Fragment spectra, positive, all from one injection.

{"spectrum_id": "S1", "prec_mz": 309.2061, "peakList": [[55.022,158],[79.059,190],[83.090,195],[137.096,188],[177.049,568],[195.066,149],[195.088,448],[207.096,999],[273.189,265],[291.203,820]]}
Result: The ion is C18H29O4+. A better scan would help confirm this. Some main peaks are unassigned, so the spectrum may be mixed. Eluted at 18.0 min.

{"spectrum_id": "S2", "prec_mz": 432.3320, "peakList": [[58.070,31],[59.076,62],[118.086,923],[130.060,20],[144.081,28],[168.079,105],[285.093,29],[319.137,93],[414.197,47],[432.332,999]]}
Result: By mass alone: 118.086 C5H12NO2+. Candidate ion formulas, none certain: C23H46NO6+ 0.44. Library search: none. Eluted at 18.0 min.

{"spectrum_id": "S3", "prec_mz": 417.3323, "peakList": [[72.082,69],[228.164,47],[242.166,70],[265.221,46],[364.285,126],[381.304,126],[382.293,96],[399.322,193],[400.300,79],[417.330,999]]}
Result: Best ion formula, uncertain: C22H45N2O5+. Eluted at 18.0 min.

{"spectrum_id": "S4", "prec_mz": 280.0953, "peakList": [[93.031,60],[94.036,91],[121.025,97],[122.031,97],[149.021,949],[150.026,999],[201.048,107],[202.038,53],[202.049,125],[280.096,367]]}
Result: The ion is C15H15NNaO3+. This ion alone may not settle the call. Eluted at 18.0 min.

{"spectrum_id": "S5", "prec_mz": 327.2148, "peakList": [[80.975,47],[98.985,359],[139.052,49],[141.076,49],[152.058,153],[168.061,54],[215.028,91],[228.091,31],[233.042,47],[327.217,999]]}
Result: Best ion formula, uncertain: C18H31O5+. This spectrum alone may not be enough to confirm it. Eluted at 18.1 min.

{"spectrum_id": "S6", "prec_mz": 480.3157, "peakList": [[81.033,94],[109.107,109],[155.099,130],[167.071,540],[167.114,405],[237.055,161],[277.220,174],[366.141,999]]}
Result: Best ion formula, uncertain: C23H46NO9+. A better scan would help confirm this. Eluted at 18.1 min.

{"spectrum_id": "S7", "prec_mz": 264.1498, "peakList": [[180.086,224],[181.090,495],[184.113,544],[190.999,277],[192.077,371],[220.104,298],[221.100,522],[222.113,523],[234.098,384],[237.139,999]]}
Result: Precursor loses HCN to 237.139. No formula scored well. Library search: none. Eluted at 18.1 min.

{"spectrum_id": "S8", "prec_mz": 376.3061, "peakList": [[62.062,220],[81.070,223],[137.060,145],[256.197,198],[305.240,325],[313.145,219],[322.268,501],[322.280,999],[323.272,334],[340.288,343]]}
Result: By mass alone: 81.070 C6H9+. No formula scored well. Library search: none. Eluted at 18.1 min.

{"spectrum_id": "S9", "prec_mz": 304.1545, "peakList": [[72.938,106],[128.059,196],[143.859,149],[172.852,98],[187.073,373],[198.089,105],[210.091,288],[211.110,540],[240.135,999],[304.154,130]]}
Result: Best ion formula, uncertain: C17H22NO4+. A better scan would help confirm this. Confidence 0.78. Eluted at 18.2 min.
Peaks:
- m/z 304.154 precursor
- m/z 240.135 C13H20O4+•
- m/z 211.110 C15H15O+ (loss of C2H7NO3)
- m/z 210.091 C14H12NO+ (loss of C3H10O3)
- m/z 198.089 C10H14O4+•

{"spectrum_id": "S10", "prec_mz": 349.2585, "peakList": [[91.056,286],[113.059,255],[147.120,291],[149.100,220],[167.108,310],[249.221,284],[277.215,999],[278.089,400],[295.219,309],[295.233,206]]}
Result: Best ion formula, uncertain: C18H37O6+. Eluted at 18.2 min.

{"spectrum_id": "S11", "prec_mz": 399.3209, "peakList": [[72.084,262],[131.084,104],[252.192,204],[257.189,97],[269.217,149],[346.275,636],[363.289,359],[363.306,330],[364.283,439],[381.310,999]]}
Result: Precursor loses H2O to 381.310, H2O + NH3 to 364.283. Candidate ion formulas, none certain: C22H43N2O4+ 0.93. The first would be C22H42N2O4 as [M+H]+. Under C22H43N2O4+: assigned ions: 381.310 C22H41N2O3+, 364.283 C22H38NO3+, 346.275 C22H36NO2+, 131.084 C10H11+. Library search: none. Eluted at 18.2 min.

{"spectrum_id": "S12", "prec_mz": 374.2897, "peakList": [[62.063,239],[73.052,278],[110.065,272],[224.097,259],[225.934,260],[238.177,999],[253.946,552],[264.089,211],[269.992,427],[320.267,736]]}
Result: Best ion formula, uncertain: C20H40NO5+. This spectrum alone may not be enough to confirm it. Some main peaks are unassigned, so the spectrum may be mixed. Eluted at 18.2 min.

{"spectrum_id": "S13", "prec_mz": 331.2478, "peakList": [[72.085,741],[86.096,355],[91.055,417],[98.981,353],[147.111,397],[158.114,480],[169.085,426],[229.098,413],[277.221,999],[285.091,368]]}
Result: By mass alone: 91.055 C7H7+, 86.096 C5H12N+. Often a marker: 91.055 (benzyl or tropylium), 86.096 (leucine or isoleucine immonium); isomers are possible. No formula scored well. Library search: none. Eluted at 18.3 min.

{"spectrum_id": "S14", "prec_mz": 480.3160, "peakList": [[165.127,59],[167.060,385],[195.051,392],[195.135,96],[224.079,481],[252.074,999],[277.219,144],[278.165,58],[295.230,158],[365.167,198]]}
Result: Best ion formula, uncertain: C23H46NO9+. This spectrum alone may not be enough to confirm it. Some main peaks are unassigned, so the spectrum may be mixed. Eluted at 18.3 min.

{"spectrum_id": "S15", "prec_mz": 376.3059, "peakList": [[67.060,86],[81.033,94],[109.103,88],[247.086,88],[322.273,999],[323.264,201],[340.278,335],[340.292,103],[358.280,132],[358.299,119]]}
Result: Best ion formula, uncertain: C20H42NO5+. Confidence 0.69. Eluted at 18.3 min.
Candidates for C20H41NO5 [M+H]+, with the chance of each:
- N-acetyl-3,5,11,18-tetrahydroxyoctadecyl-2-amine, CC(=O)NC(C)C(O)CC(O)CCCCCC(O)CCCCCCCO 0.30
- 2-(14-aminotetradecyl)-6-(hydroxymethyl)oxane-3,4,5-triol, NCCCCCCCCCCCCCCC1OC(CO)C(O)C(O)C1O 0.07
- 6-(hydroxymethyl)-3-(tetradecylamino)oxane-2,4,5-triol, CCCCCCCCCCCCCCNC1C(O)OC(CO)C(O)C1O 0.04
- 3-(dodecylamino)-6-(2-hydroxypropan-2-yl)oxane-2,4,5-triol, CCCCCCCCCCCCNC1C(O)OC(C(C)(C)O)C(O)C1O 0.03
- none of these 0.56
Peaks:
- m/z 322.273 C20H36NO2+ (loss of 3 H2O)
- m/z 81.033 C5H5O+

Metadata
Source given for the study: vinegar
MS platform: Agilent 5977B,  TripleTOF5600
Material: commercial vinegar
Dataset: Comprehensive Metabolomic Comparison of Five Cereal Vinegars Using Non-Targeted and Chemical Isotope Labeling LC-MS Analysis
